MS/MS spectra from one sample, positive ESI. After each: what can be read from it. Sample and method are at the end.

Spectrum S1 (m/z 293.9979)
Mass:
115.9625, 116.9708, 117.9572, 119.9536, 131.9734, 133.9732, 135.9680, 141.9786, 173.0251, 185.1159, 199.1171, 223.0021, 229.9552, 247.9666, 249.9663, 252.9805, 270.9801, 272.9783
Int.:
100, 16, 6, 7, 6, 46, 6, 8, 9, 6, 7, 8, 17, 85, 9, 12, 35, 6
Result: Likely inorganic or metal-containing ion. Estimated probability 0.80. It comes off at 745 s.

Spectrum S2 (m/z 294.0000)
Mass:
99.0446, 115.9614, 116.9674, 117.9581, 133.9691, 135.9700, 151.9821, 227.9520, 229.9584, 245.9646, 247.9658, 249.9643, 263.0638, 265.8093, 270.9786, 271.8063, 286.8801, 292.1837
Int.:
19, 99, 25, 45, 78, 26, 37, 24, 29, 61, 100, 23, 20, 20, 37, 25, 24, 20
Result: Likely inorganic or metal-containing ion. Estimated probability 0.80. It comes off at 744 s.

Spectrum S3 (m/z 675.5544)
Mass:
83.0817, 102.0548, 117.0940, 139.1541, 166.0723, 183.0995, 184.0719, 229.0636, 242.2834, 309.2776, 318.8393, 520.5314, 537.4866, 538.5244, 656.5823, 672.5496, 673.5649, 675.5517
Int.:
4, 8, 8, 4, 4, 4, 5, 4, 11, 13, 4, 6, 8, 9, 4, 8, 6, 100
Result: By mass alone: 102.0548 C4H8NO2+. It comes off at 721 s.

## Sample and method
Species: Homo sapiens
Instrument: maXis
Run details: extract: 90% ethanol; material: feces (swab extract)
Dataset: AMG 500 09202016
